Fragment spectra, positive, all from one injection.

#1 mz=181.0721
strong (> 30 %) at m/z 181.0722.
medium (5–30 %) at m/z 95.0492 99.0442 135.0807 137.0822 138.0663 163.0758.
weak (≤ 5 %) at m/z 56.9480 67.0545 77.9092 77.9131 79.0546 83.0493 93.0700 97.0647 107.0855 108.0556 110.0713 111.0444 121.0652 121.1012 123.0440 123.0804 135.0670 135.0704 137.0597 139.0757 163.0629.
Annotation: Likely formula C7H8N4O2 ([M+H]+, ion C7H9N4O2+). Retention time: 0.6 min.

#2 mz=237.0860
strong (> 30 %) at m/z 94.0653 [C6H8N+] 120.0809 [C8H10N+] 136.0757 [C8H10NO+] 146.0604 [C9H8NO+ (loss of C2H5NO3)] 174.0551 [C10H8NO2+ (loss of CH5NO2)] 192.0656 [C10H10NO3+ (loss of CH3NO)].
medium (5–30 %) at m/z 77.9117 86.0609 [C4H8NO+] 86.0964 99.0077 [C4H3O3+] 118.0650 [C8H8N+] 144.1112 150.0009 150.0554 [C8H8NO2+ (loss of C3H5NO2)] 164.0709 [C9H10NO2+ (loss of C2H3NO2)] 177.0529 202.0506 [C11H8NO3+ (loss of H2O + NH3)] 220.0616 [C11H10NO4+ (loss of NH3)] 221.1406 237.0870 [precursor].
Annotation: [M+H]+ of C11H12N2O4, probably Formylkynurenine, NC(CC(=O)c1ccccc1NC=O)C(=O)O. Estimated probability 0.79. Retention time: 0.5 min.
Ranked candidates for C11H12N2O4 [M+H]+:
  Formylkynurenine, NC(CC(=O)c1ccccc1NC=O)C(=O)O: 79%
  4-(2-aminophenyl)-2-formamido-4-oxobutanoic acid, Nc1ccccc1C(=O)CC(NC=O)C(=O)O: 5%
  none of these: 16%

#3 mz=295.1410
strong (> 30 %) at m/z 97.0649 [C6H9O+] 295.1407 [precursor].
medium (5–30 %) at m/z 84.0815 [C5H10N+] 91.8918 96.0811 [C6H10N+] 114.0918 [C6H12NO+] 117.1503 120.0809 [C8H10N+] 121.0407 [C6H5N2O+] 139.0501 [C6H7N2O2+] 157.0980 [C7H13N2O2+] 217.0969 [C12H13N2O2+ (loss of CH6N2O2)] 234.1250 277.1298 [C13H17N4O3+ (loss of H2O)].
weak (≤ 5 %) at m/z 52.0504.
Annotation: Ion formula probably C13H19N4O4+. Estimated probability 0.73. Retention time: 0.5 min.

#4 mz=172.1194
strong (> 30 %) at m/z 70.0655 [C4H8N+] 112.0870 [C5H10N3+ (loss of CH4N2O)] 112.1121.
medium (5–30 %) at m/z 84.0445 [C4H6NO+ (loss of C2H8N4)] 84.0809 94.0648 98.0600 100.0242 126.0549 126.0916 131.0191 149.0125 154.0350 154.0861 [C6H10N4O+•].
weak (≤ 5 %) at m/z 56.9651 84.9600 95.0491 109.9583.
Annotation: Ion formula probably C6H14N5O+. Estimated probability 0.83. Retention time: 0.4 min.
Ranked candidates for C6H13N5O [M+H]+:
  N=C(N)NCCCC(=N)C(N)=O (in silico): 5%
  Moroxydine, N=C(N=C(N)N)N1CCOCC1: 4%
  NC(N)=NCCCC(N)N=C=O (in silico): 3%
  none of these: 88%

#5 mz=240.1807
strong (> 30 %) at m/z 89.0599 [C4H9O2+] 133.0862 195.1229 [C8H19O5+ (loss of C2H7N)].
medium (5–30 %) at m/z 129.1028 177.1131 [C8H17O4+ (loss of C2H9NO)].
Annotation: [M+NH4]+ of C10H22O5, probably 3,6,9,12-Tetraoxatetradecan-1-ol, CCOCCOCCOCCOCCO. Estimated probability 0.72. Retention time: 0.4 min.
Ranked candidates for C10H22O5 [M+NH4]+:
  3,6,9,12-Tetraoxatetradecan-1-ol, CCOCCOCCOCCOCCO: 72%
  none of these: 28%

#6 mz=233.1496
strong (> 30 %) at m/z 74.0604 [C3H8NO+].
medium (5–30 %) at m/z 56.0500 [C3H6N+] 86.0967 [C5H12N+] 132.1021 [C6H14NO2+] 187.1439 [C9H19N2O2+ (loss of CH2O2)] 189.1222 233.1501 [precursor].
weak (≤ 5 %) at m/z 58.0658 [C3H8N+] 75.0641 84.0445 [C4H6NO+] 95.0686 215.1398 [C10H19N2O3+ (loss of H2O)].
Annotation: Likely formula C10H20N2O4 ([M+H]+, ion C10H21N2O4+). Likely class: Carboxylic acids and derivatives. Estimated probability 0.99. Retention time: 0.5 min.
Ranked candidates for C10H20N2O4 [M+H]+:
  Threonylleucine, CC(C)CC(NC(=O)C(N)C(C)O)C(=O)O: 30%
  Thr-Ile, CCC(C)C(NC(=O)C(N)C(C)O)C(=O)O: 10%
  none of these: 60%

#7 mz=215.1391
strong (> 30 %) at m/z 70.0655 [C4H8N+].
medium (5–30 %) at m/z 72.0811 [C4H10N+] 116.0707 [C5H10NO2+ (loss of C5H9NO)] 215.1393 [precursor].
weak (≤ 5 %) at m/z 95.0491 151.0755 154.0864 169.1337.
Annotation: Likely formula C10H18N2O3 ([M+H]+, ion C10H19N2O3+). Estimated probability 0.99. Retention time: 0.4 min.
Ranked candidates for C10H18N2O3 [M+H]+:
  H-Pro-Val-OH, CC(C)C(NC(=O)C1CCCN1)C(=O)O: 11%
  none of these: 89%

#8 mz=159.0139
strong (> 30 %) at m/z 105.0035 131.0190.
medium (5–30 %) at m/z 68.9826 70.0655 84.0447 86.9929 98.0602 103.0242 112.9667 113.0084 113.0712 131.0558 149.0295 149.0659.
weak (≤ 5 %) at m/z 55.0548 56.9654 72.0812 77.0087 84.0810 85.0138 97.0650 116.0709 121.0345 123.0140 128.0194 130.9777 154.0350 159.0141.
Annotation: Neutral losses: CO to 131.0190, CH2O2 to 113.0084. Retention time: 0.3 min.

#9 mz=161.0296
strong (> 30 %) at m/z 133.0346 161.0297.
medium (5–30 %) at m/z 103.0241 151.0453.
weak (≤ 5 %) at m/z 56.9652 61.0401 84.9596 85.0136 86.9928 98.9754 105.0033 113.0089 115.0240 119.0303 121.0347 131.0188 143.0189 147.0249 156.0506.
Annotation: Reads as magnesium adduct ion (MgC4H9O5+). Estimated probability 0.59. Retention time: 0.3 min.

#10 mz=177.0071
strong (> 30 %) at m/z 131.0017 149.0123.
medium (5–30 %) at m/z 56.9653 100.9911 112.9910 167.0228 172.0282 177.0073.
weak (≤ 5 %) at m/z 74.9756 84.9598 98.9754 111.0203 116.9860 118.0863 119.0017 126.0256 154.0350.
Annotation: Reads as calcium adduct ion (CaC4H9O5+). Estimated probability 0.97. Retention time: 0.3 min.

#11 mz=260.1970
strong (> 30 %) at m/z 84.0810 [C5H10N+] 86.0966 [C5H12N+] 129.1020 [C6H13N2O+].
medium (5–30 %) at m/z 72.0812 [C4H10N+] 84.0448 [C4H6NO+] 91.8895 95.0604 [C5H7N2+] 109.1092 130.0500 [C5H8NO3+] 130.0859 [C6H12NO2+] 139.0505 [C6H7N2O2+] 143.1179 [C7H15N2O+] 147.0764 [C5H11N2O3+] 147.1131 [C6H15N2O2+] 243.1727 260.1972 [precursor].
Annotation: [M+H]+ of C12H25N3O3; a weak lead is H-Lys-Leu-OH, CC(C)CC(NC(=O)C(N)CCCCN)C(=O)O or something close to it. Estimated probability 0.55. Retention time: 0.4 min.
Ranked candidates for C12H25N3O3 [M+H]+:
  H-Lys-Leu-OH, CC(C)CC(NC(=O)C(N)CCCCN)C(=O)O: 55%
  Lysyl-Isoleucine, CCC(C)C(NC(=O)C(N)CCCCN)C(=O)O: 4%
  none of these: 41%

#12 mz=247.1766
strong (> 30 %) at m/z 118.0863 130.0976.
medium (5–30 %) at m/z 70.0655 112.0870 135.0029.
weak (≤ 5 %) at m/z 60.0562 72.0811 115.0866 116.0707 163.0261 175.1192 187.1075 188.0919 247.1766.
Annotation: Formula candidates: C10H23N4O3+ (score 0.76, explains 85%). If right, neutral C10H22N4O3, [M+H]+. Under C10H23N4O3+: peaks explained: 175.1192 C6H15N4O2+, 130.0976 C5H12N3O+, 118.0863 C5H12NO2+, 112.0870 C5H10N3+, 70.0655 C4H8N+. Retention time: 0.3 min.

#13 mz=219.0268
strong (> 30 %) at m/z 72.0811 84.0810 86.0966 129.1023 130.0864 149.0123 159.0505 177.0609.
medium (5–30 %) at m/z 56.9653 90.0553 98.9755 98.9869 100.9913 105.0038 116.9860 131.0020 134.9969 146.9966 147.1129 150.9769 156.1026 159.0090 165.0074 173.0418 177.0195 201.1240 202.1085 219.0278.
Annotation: Low-mass fragments fit 90.0553 C3H8NO2+. Retention time: 0.3 min.

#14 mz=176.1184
strong (> 30 %) at m/z 95.0604 [C5H7N2+ (loss of C5H7N)] 176.1185 [precursor].
medium (5–30 %) at m/z 59.0496 82.0653 [C5H8N+ (loss of C5H6N2)] 94.0650 [C6H8N+ (loss of C4H6N2)] 100.1122 113.0597 132.0811 [C9H10N+ (loss of CH4N2)] 141.0545 159.0654 159.0776.
weak (≤ 5 %) at m/z 70.0654 [C4H8N+] 110.8726 125.0026 159.0914 [C10H11N2+ (loss of NH3)].
Annotation: Likely formula C10H13N3 ([M+H]+, ion C10H14N3+). Estimated probability 0.82. Retention time: 0.6 min.

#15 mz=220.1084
strong (> 30 %) at m/z 95.0605 [C5H7N2+] 176.1185 [C10H14N3+ (loss of CO2)].
medium (5–30 %) at m/z 82.0653 [C5H8N+] 94.0653 [C6H8N+] 132.0805 [C9H10N+ (loss of C2H4N2O2)] 149.1074 [C9H13N2+ (loss of C2HNO2)] 159.0921 [C10H11N2+ (loss of CH3NO2)].
weak (≤ 5 %) at m/z 57.0200 60.0449 61.9079 70.0654 83.0608 85.0650 85.9954 90.0551 90.1122 167.0701 174.0777 185.0818 202.1076.
Annotation: Likely formula C11H13N3O2 ([M+H]+, ion C11H14N3O2+). Estimated probability 0.73. Retention time: 0.4 min.

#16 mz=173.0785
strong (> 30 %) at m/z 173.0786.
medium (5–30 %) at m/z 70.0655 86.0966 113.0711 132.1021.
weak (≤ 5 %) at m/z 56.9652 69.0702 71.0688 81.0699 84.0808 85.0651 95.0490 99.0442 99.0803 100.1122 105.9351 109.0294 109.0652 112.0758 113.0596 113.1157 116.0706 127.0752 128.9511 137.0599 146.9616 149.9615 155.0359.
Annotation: Low-mass fragments fit 116.0706 C5H10NO2+, 113.0711 C5H9N2O+, 70.0655 C4H8N+. Often a marker: 70.0655 (proline immonium); isomers are possible. Retention time: 0.4 min.

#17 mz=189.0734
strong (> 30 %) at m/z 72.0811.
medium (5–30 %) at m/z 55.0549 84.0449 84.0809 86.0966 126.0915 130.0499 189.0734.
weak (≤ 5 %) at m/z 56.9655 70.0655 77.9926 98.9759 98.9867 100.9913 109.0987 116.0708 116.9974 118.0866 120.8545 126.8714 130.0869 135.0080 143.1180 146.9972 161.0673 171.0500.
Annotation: Low-mass fragments fit 130.0499 C5H8NO3+, 84.0809 C5H10N+, 84.0449 C4H6NO+. Retention time: 0.3 min.

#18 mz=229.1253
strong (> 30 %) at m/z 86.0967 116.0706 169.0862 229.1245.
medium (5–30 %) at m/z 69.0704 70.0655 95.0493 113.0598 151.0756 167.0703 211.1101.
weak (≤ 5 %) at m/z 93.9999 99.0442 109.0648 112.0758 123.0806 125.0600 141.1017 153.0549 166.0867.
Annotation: Low-mass fragments fit 125.0600 C7H9O2+, 123.0806 C8H11O+, 116.0706 C5H10NO2+, 113.0598 C6H9O2+, 109.0648 C7H9O+, 99.0442 C5H7O2+, 95.0493 C6H7O+, 69.0704 C5H9+. Retention time: 0.5 min.

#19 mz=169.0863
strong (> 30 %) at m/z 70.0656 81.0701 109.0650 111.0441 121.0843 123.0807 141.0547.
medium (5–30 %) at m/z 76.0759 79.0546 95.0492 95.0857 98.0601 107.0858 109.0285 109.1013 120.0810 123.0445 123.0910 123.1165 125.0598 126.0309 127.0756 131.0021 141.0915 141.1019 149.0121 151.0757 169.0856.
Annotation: Neutral losses: C2H4 to 141.0547, CH2O2 to 123.0807, C2H4O2 to 109.0650, C2H2O3 to 95.0857. Low-mass fragments fit 151.0757 C9H11O2+, 141.0915 C8H13O2+, 141.0547 C7H9O3+, 127.0756 C7H11O2+, 125.0598 C7H9O2+, 123.0807 C8H11O+, 123.0445 C7H7O2+, 120.0810 C8H10N+, 111.0441 C6H7O2+, 109.1013 C8H13+, 109.0650 C7H9O+, 109.0285 C6H5O2+, 107.0858 C8H11+, 98.0601 C5H8NO+, 95.0857 C7H11+, 95.0492 C6H7O+, 81.0701 C6H9+, 79.0546 C6H7+, 76.0759 C3H10NO+. Retention time: 0.5 min.

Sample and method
Organism or sample type: Homo sapiens
Acquired on: Q Exactive
This injection: material: skin swab
Data set: Pharm vs Control Skin study
